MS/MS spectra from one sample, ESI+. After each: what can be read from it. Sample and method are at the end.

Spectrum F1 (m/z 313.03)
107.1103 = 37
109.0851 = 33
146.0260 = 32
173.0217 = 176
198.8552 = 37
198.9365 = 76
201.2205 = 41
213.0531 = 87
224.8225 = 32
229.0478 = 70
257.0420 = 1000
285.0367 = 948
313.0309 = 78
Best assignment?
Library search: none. Formula: undetermined.

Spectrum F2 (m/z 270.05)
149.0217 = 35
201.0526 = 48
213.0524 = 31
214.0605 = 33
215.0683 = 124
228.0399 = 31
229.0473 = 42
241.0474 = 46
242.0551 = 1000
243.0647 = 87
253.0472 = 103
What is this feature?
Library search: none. Formula: undetermined.

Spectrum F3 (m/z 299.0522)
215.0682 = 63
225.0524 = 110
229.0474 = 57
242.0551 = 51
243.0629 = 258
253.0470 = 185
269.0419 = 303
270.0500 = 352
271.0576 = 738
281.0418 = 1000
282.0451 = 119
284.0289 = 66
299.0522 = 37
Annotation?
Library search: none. Formula: undetermined.

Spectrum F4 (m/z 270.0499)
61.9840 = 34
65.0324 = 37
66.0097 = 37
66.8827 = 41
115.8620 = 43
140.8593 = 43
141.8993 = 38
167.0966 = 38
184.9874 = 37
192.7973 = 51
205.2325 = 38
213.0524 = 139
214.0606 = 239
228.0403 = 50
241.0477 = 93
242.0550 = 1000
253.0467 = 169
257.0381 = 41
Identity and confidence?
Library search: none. Formula: undetermined.

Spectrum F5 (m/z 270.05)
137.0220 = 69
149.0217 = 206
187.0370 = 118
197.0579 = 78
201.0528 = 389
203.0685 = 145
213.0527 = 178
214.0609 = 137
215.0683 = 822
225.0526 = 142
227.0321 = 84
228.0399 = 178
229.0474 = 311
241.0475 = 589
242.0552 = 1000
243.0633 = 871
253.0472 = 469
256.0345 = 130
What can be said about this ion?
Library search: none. Formula: undetermined.

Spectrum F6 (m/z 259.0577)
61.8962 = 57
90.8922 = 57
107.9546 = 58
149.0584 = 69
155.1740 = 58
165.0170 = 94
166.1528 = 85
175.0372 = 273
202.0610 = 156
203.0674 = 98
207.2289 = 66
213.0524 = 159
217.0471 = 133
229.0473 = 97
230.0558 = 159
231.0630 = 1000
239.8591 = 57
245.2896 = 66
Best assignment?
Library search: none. Formula: undetermined.

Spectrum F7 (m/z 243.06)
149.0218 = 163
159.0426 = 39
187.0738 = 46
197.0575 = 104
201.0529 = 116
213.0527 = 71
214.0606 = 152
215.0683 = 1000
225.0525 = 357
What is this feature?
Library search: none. Formula: undetermined.

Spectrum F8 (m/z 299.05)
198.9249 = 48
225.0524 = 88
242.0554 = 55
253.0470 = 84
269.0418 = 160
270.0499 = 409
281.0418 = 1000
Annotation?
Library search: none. Formula: undetermined.

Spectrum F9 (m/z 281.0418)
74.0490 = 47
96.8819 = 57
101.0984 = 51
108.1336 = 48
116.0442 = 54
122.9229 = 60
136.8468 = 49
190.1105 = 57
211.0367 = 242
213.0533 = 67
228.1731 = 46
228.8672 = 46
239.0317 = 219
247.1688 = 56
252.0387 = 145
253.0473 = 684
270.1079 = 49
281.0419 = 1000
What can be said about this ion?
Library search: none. Formula: undetermined.

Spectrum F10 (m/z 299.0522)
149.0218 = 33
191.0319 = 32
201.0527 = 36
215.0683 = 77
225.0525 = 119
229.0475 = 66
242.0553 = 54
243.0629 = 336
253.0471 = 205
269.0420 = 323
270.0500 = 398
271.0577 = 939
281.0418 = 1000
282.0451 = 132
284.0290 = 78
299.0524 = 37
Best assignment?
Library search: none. Formula: undetermined.

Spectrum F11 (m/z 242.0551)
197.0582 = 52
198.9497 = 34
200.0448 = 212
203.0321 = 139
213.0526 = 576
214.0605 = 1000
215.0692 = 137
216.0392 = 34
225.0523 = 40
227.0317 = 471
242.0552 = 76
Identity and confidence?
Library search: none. Formula: undetermined.

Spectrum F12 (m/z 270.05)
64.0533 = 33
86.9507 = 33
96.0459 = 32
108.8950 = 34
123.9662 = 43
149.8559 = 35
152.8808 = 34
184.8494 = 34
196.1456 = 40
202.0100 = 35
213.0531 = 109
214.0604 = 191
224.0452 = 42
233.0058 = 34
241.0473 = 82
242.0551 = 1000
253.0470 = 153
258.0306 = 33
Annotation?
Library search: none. Formula: undetermined.

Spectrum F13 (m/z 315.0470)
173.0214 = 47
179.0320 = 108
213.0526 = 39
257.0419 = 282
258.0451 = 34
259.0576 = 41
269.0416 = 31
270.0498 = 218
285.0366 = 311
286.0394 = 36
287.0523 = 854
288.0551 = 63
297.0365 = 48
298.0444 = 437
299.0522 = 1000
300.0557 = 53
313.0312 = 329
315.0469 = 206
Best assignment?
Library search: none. Formula: undetermined.

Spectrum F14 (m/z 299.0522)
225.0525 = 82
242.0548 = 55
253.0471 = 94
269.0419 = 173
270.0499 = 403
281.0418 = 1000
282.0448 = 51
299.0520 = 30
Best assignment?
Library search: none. Formula: undetermined.

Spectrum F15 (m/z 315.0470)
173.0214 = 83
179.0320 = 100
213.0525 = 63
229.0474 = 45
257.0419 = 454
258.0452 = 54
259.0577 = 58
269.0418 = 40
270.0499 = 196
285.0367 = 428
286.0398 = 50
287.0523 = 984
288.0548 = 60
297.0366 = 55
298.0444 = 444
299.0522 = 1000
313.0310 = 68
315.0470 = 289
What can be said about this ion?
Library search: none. Formula: undetermined.

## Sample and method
Acquired on: LTQ Orbitrap
Sample metadata: extract: 75% methanol with 0.1% formic acid; material: polyphenol standard compound; run type: standard
Dataset: MSn study of polyphenol standards
Tags: Reference compounds, Standards, Polyphenols, Flavonoids, MSn fragmentation, Spectral trees
MassIVE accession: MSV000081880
